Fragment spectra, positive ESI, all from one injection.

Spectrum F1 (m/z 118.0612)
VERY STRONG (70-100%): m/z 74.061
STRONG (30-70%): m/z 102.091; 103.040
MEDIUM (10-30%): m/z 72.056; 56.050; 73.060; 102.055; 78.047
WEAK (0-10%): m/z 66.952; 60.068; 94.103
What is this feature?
Likely formula C3H7N3O2 ([M+H]+, ion C3H8N3O2+). RT 474 s. CE 35.

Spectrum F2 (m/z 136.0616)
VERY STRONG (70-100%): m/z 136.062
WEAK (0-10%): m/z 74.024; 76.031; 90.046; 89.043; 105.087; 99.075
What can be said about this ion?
Ion formula probably C5H6N5+. The spectrum may be mixed. RT 461 s. CE 35.

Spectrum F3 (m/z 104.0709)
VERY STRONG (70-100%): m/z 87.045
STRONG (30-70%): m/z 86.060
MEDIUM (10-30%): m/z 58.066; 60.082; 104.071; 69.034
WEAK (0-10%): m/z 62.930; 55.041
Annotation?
[M+H]+ of C4H9NO2, probably gamma-Aminobutyric acid, NCCCC(=O)O. RT 467 s. CE 35.
Chance of each structure for C4H9NO2 [M+H]+: gamma-Aminobutyric acid, NCCCC(=O)O 0.73; not listed 0.27
Peak formulas, by exact mass: 104.071 precursor; 87.045 C4H7O2+ loss of NH3; 86.060 C4H8NO+ loss of H2O; 69.034 C4H5O+ loss of H2O + NH3; 60.082 C3H10N+ loss of CO2; 58.066 C3H8N+ loss of CH2O2

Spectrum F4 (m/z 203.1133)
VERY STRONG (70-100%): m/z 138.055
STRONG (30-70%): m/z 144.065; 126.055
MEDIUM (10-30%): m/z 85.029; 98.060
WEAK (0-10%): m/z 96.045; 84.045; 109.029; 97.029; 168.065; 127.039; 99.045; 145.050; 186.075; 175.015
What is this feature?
Ion formula probably C7H15N4O3+. RT 477 s. CE 35.

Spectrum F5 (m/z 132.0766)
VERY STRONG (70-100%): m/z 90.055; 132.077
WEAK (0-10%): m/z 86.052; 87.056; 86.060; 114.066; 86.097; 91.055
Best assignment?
[M+H]+ of C4H9N3O2, probably Creatine, CN(CC(=O)O)C(=N)N. Likely class: Carboxylic acids and derivatives. RT 477 s. CE 35.
Chance of each structure for C4H9N3O2 [M+H]+: Creatine, CN(CC(=O)O)C(=N)N 0.88; not listed 0.12
Peak formulas, by exact mass: 132.077 precursor; 90.055 C3H8NO2+ loss of CH2N2; 87.056 C3H7N2O+ loss of CH3NO

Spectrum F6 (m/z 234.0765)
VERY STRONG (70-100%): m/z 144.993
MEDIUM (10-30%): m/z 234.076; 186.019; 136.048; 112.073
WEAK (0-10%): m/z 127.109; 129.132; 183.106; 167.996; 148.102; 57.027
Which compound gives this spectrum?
Tentatively C[N+](C)(CCO)CCCS(=O)(=O)[O-] (C7H17NO4S, [M+Na]+). Likely class: Organic sulfonic acids and derivatives. RT 481 s. CE 35.
Chance of each structure for C7H17NO4S [M+Na]+: C[N+](C)(CCO)CCCS(=O)(=O)[O-] 0.51; not listed 0.49
Peak formulas, by exact mass: 234.076 precursor; 144.993 C3H6NaO3S+ loss of C4H11NO; 112.073 C4H11NNaO+

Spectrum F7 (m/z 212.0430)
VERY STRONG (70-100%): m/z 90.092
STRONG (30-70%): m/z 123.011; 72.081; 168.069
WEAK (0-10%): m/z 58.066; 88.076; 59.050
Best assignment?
Ion formula probably C4H11N3O5P+. The spectrum may be mixed. RT 494 s. CE 35.

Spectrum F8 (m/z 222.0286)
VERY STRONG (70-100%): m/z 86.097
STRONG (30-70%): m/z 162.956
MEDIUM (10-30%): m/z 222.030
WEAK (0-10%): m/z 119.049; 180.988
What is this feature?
Ion formula probably C5H14KNO4P+. This scan alone may not settle the call. RT 471 s. CE 35.
Chance of each structure for C5H14NO4P [M+K]+: Phosphocholine, C[N+](C)(C)CCOP(=O)([O-])O 0.36; not listed 0.64
Peak formulas, by exact mass: 222.030 precursor; 162.956 C2H5KO4P+ loss of C3H9N; 86.097 C5H12N+

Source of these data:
Organism or sample type: Mus musculus
MS platform: Thermo Q Exactive Orbitrap
Method: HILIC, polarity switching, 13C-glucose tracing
Genotype: wild type
Material: placenta
Sample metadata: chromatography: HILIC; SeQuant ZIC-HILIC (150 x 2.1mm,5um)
Title: Atlas of fetal metabolism during mid-to-late gestation and diabetic pregnancy. Dynamic Labelling experiment.
